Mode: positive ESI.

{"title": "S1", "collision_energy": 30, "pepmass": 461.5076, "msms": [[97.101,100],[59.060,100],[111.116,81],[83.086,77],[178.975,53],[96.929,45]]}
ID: Best ion formula, uncertain: C33H65+. Estimated probability 0.57. The spectrum may be mixed. Elutes at 758 s.
Fragment ions: 83.086: C6H11+ | 97.101: C7H13+ | 111.116: C8H15+

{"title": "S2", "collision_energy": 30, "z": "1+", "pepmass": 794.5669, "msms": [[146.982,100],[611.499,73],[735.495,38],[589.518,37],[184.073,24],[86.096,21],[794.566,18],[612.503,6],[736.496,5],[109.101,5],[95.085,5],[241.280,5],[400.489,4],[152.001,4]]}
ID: Best ion formula, uncertain: C43H82NNaO8P+. Class: Glycerophospholipids. Estimated probability 0.67. Elutes at 760 s.
Fragment ions: 86.096: C5H12N+ | 95.085: C7H11+ | 109.101: C8H13+ | 146.982: C2H5NaO4P+ | 589.518: C38H69O4+ | 794.566: C43H82NNaO8P+ precursor

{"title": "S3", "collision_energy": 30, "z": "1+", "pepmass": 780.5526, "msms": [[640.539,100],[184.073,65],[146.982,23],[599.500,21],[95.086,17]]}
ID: Best ion formula, uncertain: C42H80NNaO8P+. Elutes at 759 s.
Fragment ions: 95.086: C7H11+ | 146.982: C2H5NaO4P+ | 599.500: C37H68NaO4+ | 640.539: C36H76NNaO4P+

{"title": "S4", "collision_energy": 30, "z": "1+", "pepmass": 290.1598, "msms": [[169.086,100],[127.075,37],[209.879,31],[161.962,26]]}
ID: Best ion formula, uncertain: C13H24NO6+. Estimated probability 0.72. Elutes at 759 s.
Fragment ions: 127.075: C7H11O2+ | 169.086: C9H13O3+

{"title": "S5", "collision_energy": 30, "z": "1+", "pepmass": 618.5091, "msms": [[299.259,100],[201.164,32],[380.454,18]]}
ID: Best ion formula, uncertain: C38H68NO5+. Elutes at 756 s.

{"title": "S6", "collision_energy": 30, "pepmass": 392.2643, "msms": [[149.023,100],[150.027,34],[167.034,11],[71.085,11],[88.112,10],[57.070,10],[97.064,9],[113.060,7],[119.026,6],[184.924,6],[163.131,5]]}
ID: Fragments with one fitting formula: 113.060 C6H9O2+, 97.064 C6H9O+, 88.112 C5H14N+, 71.085 C5H11+, 57.070 C4H9+. The spectrum may be mixed. Elutes at 757 s.

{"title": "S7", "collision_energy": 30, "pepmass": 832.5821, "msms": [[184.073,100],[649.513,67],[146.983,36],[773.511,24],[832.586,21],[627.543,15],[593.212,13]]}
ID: Best ion formula, uncertain: C46H84NNaO8P+. Elutes at 759 s.

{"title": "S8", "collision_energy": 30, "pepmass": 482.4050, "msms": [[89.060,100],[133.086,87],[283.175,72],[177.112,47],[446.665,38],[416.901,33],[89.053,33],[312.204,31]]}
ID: Tentatively CCCCCCCCCCCCCOCCOCCOCCOCCOCCOCCO or a related isomer (C25H52O7, [M+NH4]+). Class: Organooxygen compounds. Estimated probability 0.51. Elutes at 757 s.
Fragment ions: 283.175: C12H27O7+
Ranked candidates for C25H52O7 [M+NH4]+: CCCCCCCCCCCCCOCCOCCOCCOCCOCCOCCO (0.43) | not listed (0.57)

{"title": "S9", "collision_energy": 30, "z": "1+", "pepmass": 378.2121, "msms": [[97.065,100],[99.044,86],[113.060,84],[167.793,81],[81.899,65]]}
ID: Best ion formula, uncertain: C17H32NO8+. Estimated probability 0.59. Elutes at 757 s.
Fragment ions: 97.065: C6H9O+ | 99.044: C5H7O2+ | 113.060: C6H9O2+

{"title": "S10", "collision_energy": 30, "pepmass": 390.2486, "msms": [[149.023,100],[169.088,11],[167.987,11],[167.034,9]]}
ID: Best ion formula, uncertain: C19H36NO7+. This ion alone may not settle the call. Estimated probability 0.72. Elutes at 756 s.
Fragment ions: 149.023: C8H5O3+ | 167.034: C8H7O4+ | 169.088: C12H11N+•

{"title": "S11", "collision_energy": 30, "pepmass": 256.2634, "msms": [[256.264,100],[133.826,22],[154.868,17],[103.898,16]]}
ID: Ion formula C16H34NO+; adduct and structure open. May be an in-source fragment. Elutes at 757 s.

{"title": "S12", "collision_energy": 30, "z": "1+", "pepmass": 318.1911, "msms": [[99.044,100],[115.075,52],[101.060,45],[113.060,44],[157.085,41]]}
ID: Best ion formula, uncertain: C15H28NO6+. Estimated probability 0.78. Elutes at 760 s.
Fragment ions: 99.044: C5H7O2+ | 101.060: C5H9O2+ | 113.060: C6H9O2+ | 115.075: C6H11O2+ | 157.085: C8H13O3+

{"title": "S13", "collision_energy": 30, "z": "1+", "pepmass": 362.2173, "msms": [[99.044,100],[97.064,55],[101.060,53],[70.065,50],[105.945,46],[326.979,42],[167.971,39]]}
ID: Best ion formula, uncertain: C17H32NO7+. A better scan would help confirm this. Estimated probability 0.89. Elutes at 758 s.
Fragment ions: 97.064: C6H9O+ | 99.044: C5H7O2+ | 101.060: C5H9O2+

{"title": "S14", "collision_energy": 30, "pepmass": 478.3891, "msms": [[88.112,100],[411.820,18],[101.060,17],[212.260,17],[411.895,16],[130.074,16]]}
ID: Best ion formula, uncertain: C29H52NO4+. Estimated probability 0.62. The spectrum may be mixed. Elutes at 759 s.
Fragment ions: 88.112: C5H14N+ | 101.060: C5H9O2+

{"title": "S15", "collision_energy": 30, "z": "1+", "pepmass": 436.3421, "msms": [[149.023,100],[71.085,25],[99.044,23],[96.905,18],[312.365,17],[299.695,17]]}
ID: Tentatively Diisononyl phthalate, CC(C)CCCCCCOC(=O)c1ccccc1C(=O)OCCCCCCC(C)C or a related isomer (C26H42O4, [M+NH4]+). Class: Benzene and substituted derivatives. Estimated probability 0.52. Elutes at 760 s.
Fragment ions: 71.085: C5H11+ | 99.044: C5H7O2+ | 149.023: C8H5O3+
Ranked candidates for C26H42O4 [M+NH4]+: Diisononyl phthalate, CC(C)CCCCCCOC(=O)c1ccccc1C(=O)OCCCCCCC(C)C (0.45) | Dinonyl phthalate, CCCCCCCCCOC(=O)c1ccccc1C(=O)OCCCCCCCCC (0.04) | Octyl decyl phthalate, CCCCCCCCCCOC(=O)c1ccccc1C(=O)OCCCCCCCC (0.04) | not listed (0.47)

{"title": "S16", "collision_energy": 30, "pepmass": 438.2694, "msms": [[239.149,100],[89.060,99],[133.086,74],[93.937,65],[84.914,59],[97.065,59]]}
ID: Best ion formula, uncertain: C20H40NO9+. The call may need more than this one scan. Estimated probability 0.78. The spectrum may be mixed. Elutes at 758 s.
Fragment ions: 89.060: C4H9O2+ | 97.065: C6H9O+ | 133.086: C6H13O3+ | 239.149: C10H23O6+

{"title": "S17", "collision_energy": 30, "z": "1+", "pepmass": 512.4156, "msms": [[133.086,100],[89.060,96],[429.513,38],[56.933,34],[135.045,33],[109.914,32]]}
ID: Ion C26H58NO8+, likely [M+NH4]+ of C26H54O8; structure open. Estimated probability 0.72. Elutes at 759 s.
Fragment ions: 89.060: C4H9O2+ | 133.086: C6H13O3+ | 135.045: C8H7O2+
Ranked candidates for C26H54O8 [M+NH4]+: Dodecylheptaglycol, CCCCCCCCCCCCOCCOCCOCCOCCOCCOCCOCCO (0.39) | CCCCCCOCCOCCOCCOCCOCCOCCOCCOCCCCCC (0.05) | CCCCCCCOCCOCCOCCOCCOCCOCCOCCOCCCCC (0.04) | not listed (0.52)

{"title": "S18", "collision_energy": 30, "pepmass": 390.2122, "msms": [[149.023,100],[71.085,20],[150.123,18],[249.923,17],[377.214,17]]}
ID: Fragments with one fitting formula: 150.123 C5H16N3O2+, 71.085 C5H11+. The spectrum may be mixed. Elutes at 758 s.

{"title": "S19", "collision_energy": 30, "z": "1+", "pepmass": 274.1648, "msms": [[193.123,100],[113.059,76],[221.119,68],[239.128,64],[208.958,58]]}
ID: Best ion formula, uncertain: C13H24NO5+. Estimated probability 0.80. Elutes at 756 s.
Fragment ions: 113.059: C6H9O2+ | 193.123: C12H17O2+ | 239.128: C13H19O4+

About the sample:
Sample origin: Caenorhabditis elegans
Acquired on: Thermo Orbitrap ID-X Tribrid
Genotype: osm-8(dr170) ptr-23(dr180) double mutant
Medium: NGM plates with OP50, 51 mM NaCl
Time: day 1 adult
Material: whole worms (day 1 adults)
Method: positive mode lipidomics, C18
This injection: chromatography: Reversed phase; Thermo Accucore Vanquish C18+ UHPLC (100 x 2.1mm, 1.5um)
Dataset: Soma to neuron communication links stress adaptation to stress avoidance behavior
